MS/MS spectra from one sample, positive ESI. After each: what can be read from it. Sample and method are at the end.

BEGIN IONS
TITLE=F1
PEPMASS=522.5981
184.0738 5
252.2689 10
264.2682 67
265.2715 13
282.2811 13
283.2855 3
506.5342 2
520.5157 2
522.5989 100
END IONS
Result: Tentative composition C36H76N+. A better scan would help confirm this. RT 11.4 min.

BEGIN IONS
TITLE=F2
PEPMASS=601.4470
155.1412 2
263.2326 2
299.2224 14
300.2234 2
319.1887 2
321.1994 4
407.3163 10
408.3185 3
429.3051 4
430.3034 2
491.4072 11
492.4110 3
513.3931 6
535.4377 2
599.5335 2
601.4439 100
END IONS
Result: Main product ions: 513.3931 C33H53O4+, 407.3163 C25H43O4+, 319.1887 C19H27O4+. Ion formula C35H62NaO6+; adduct and structure open. RT 11.4 min.

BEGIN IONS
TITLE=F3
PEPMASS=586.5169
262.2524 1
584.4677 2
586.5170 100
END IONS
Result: Tentative composition C38H68NO3+. A better scan would help confirm this. RT 11.5 min.

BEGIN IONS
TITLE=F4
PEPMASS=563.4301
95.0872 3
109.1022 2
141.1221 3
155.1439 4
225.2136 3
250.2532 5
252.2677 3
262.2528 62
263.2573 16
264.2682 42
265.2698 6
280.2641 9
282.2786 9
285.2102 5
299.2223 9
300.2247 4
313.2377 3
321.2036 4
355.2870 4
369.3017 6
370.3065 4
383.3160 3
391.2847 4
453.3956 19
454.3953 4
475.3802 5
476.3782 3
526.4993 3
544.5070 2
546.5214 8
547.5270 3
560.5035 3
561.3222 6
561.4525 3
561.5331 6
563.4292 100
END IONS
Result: Ion formula C32H60NaO6+; adduct and structure open. A better scan would help confirm this. RT 11.5 min.

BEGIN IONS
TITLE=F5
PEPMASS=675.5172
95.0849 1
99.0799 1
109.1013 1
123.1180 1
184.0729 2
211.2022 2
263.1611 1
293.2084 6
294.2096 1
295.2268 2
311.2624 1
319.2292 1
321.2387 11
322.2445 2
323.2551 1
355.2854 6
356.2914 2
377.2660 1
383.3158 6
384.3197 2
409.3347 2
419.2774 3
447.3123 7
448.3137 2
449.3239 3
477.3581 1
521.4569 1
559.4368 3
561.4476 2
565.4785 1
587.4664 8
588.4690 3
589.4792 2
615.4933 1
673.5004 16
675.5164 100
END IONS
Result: Fragments: 587.4664 C37H63O5+, 321.2387 C18H34NaO3+. Ion formula C39H72NaO7+; adduct and structure open. Estimated probability 0.91. RT 11.6 min.

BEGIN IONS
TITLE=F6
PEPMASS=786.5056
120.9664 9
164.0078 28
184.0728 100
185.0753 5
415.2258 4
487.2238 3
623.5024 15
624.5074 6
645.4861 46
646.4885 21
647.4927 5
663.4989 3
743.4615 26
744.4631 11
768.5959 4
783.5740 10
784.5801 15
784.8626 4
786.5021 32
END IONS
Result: Main product ions: 743.4615 C41H69NaO8P+, 164.0078 C2H8NNaO4P+. Ion formula C43H74NNaO8P+; adduct and structure open. Estimated probability 0.98. RT 11.6 min.

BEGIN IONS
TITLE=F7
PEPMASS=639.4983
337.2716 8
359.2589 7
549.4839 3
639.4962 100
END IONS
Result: Ion formula C41H67O5+; adduct and structure open. RT 11.6 min.

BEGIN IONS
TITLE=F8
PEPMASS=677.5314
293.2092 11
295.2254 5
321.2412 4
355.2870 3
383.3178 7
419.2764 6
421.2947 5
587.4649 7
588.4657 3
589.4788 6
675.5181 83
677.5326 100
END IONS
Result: Fragment formulas: 589.4788 C35H66NaO5+, 419.2764 C23H40NaO5+, 295.2254 C18H31O3+, 293.2092 C16H30NaO3+. Tentative composition C39H74NaO7+. RT 11.7 min.

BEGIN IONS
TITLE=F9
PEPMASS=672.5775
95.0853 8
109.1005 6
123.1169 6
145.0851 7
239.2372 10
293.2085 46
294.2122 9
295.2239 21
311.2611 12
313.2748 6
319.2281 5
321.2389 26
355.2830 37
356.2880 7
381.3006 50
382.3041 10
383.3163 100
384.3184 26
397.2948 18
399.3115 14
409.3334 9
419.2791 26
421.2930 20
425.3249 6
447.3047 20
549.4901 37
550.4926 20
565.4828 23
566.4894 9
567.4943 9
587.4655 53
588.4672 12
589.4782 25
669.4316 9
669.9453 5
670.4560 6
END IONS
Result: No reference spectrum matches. Formula: undetermined. By mass alone: 123.1169 C9H15+, 109.1005 C8H13+, 95.0853 C7H11+. RT 11.7 min.

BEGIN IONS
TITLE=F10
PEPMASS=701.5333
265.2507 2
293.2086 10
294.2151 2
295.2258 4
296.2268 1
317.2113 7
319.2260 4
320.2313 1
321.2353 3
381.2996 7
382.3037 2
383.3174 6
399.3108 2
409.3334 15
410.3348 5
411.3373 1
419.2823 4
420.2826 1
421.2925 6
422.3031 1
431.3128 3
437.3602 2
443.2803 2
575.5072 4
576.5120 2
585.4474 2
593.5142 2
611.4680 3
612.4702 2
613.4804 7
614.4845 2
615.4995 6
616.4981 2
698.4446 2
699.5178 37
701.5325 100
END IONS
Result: Fragment formulas: 381.2996 C23H41O4+, 317.2113 C20H29O3+, 293.2086 C16H30NaO3+. Tentative composition C41H74NaO7+. RT 11.7 min.

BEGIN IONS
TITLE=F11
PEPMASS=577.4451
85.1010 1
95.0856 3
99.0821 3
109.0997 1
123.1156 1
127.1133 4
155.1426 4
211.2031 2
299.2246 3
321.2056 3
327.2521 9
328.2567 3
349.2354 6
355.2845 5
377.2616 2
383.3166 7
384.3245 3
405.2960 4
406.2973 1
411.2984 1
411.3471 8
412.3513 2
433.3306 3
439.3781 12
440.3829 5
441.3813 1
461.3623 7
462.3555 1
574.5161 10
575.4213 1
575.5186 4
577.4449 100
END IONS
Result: Peaks explained: 439.3781 C27H51O4+, 411.3471 C25H47O4+, 405.2960 C23H42NaO4+, 355.2845 C21H39O4+, 349.2354 C19H34NaO4+, 327.2521 C19H35O4+. Tentative composition C33H62NaO6+. RT 11.7 min.

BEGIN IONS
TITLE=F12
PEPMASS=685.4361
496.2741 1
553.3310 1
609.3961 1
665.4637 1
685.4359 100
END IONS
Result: Tentative composition C42H63NaO4P+. Another ion of the same compound would help confirm this. RT 11.8 min.

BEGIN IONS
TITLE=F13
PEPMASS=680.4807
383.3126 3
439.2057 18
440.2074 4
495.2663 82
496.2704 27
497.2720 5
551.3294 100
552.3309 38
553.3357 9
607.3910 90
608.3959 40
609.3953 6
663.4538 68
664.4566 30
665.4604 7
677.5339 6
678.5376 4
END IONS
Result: Assigned ions: 607.3910 C38H56O4P+, 551.3294 C34H48O4P+, 495.2663 C30H40O4P+. [M+NH4]+ of C42H63O4P, probably Tris(2,4-di-tert-butylphenyl)phosphate, CC(C)(C)c1ccc(OP(=O)(Oc2ccc(C(C)(C)C)cc2C(C)(C)C)Oc2ccc(C(C)(C)C)cc2C(C)(C)C)c(C(C)(C)C)c1. Class: Organic phosphoric acids and derivatives. Estimated probability 0.80. RT 11.8 min.
Possible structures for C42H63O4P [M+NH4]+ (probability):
  Tris(2,4-di-tert-butylphenyl)phosphate, CC(C)(C)c1ccc(OP(=O)(Oc2ccc(C(C)(C)C)cc2C(C)(C)C)Oc2ccc(C(C)(C)C)cc2C(C)(C)C)c(C(C)(C)C)c1 (0.80)
  none of these (0.20)

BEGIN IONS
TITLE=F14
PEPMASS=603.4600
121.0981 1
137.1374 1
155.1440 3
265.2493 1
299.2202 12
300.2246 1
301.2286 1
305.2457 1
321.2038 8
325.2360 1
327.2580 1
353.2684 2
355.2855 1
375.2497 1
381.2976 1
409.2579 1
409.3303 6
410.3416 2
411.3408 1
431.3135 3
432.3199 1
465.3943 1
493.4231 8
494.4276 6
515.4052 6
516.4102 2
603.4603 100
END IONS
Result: Tentative composition C35H64NaO6+. RT 11.8 min.

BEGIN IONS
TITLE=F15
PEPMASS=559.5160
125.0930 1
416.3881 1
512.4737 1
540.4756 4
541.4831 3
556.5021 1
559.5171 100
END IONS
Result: Ion formula C34H68N2NaO2+; adduct and structure open. Another ion of the same compound would help confirm this. RT 11.9 min.

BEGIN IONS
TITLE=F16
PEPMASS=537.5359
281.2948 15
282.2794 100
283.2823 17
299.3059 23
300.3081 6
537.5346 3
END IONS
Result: Assigned ions: 299.3059 C18H39N2O+, 282.2794 C18H36NO+. [M+H]+ of C34H68N2O2; a weak lead is N-[2-(hexadecanoylamino)ethyl]hexadecanamide, CCCCCCCCCCCCCCCC(=O)NCCNC(=O)CCCCCCCCCCCCCCC or something close to it. Class: Fatty Acyls. Estimated probability 0.68. RT 12.0 min.
Possible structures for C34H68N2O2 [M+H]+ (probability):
  N-[2-(hexadecanoylamino)ethyl]hexadecanamide, CCCCCCCCCCCCCCCC(=O)NCCNC(=O)CCCCCCCCCCCCCCC (0.68)
  none of these (0.32)

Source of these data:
Source given for the study: food metagenome
Instrument: maXis
Extract: ethanol-water (19:1)
Method: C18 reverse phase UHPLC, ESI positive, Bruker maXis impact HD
Material: Egg_omelet_or_scrambled_egg_with_meat_made_without_fat
Setting: solid material, frozen
Data set: GFOP - Food - Beverage - Data set 1
